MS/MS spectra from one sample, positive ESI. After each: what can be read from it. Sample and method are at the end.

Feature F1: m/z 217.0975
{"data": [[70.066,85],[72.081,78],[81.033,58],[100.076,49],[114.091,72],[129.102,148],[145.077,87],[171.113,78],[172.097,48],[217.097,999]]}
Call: Tentative composition C12H13N2O2+. RT = 0.7 min

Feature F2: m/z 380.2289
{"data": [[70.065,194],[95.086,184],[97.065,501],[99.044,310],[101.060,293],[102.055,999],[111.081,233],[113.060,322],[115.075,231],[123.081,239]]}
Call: Tentative composition C17H34NO8+. Confidence 0.72. RT = 3.3 min.
Peak formulas, by exact mass: 115.075 C6H11O2+ | 113.060 C6H9O2+ | 111.081 C7H11O+ | 102.055 C4H8NO2+ | 101.060 C5H9O2+ | 99.044 C5H7O2+ | 97.065 C6H9O+ | 95.086 C7H11+ | 70.065 C4H8N+

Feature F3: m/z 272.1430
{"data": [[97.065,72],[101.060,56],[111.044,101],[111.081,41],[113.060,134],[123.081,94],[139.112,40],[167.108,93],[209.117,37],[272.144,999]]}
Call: Small ions: 139.112 C9H15O+, 113.060 C6H9O2+, 111.081 C7H11O+, 111.044 C6H7O2+, 101.060 C5H9O2+, 97.065 C6H9O+. Candidate ion formulas, none certain: C12H22N3O2S+, score 0.45. RT = 3.6 min

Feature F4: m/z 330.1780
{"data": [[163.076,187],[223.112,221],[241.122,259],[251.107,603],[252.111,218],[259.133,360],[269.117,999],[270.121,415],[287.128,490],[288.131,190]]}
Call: Ion C20H25O4+, likely [M+H]+ of C20H24O4; structure open. The selected precursor is its M+1 isotope peak. Confidence 0.80. RT = 5.0 min

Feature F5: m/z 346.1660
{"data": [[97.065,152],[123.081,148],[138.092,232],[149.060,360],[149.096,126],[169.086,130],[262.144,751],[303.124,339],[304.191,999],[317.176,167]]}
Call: The ion is C19H24NO5+. A better scan would help confirm this. Confidence 0.95. RT = 5.3 min.
Peak formulas, by exact mass: 303.124 C17H19O5+ | 262.144 C15H20NO3+ | 169.086 C9H13O3+ | 149.096 C10H13O+ | 149.060 C9H9O2+ | 97.065 C6H9O+

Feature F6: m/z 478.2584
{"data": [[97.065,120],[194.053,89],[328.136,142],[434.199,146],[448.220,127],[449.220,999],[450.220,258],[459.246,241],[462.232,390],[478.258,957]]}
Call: Small ions: 97.065 C6H9O+. RT = 7.3 min

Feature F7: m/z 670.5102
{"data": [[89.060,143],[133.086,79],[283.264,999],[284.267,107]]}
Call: [M+NH4]+ of C34H68O11; probably CCCCCCCCCCCCCCCC(=O)OCCOCCOCCOCCOCCOCCOCCOCCOCCO or a near isomer. Confidence 0.71. RT = 7.4 min.
Peak formulas, by exact mass: 283.264 C18H35O2+ | 133.086 C6H13O3+ | 89.060 C4H9O2+
Ranked candidates for C34H68O11 [M+NH4]+: CCCCCCCCCCCCCCCC(=O)OCCOCCOCCOCCOCCOCCOCCOCCOCCO 71% | something else 29%

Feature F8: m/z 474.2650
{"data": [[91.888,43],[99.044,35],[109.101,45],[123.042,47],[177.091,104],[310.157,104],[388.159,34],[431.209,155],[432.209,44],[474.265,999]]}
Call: Small ions: 109.101 C8H13+, 99.044 C5H7O2+. Candidate ion formulas, none certain: C30H36NO4+, score 0.39. RT = 7.5 min

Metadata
Source: Homo sapiens
MS platform: Q Exactive
Sample: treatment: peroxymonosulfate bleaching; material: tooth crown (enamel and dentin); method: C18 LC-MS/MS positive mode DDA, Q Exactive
Dataset: phase 3 300 human teeth samples
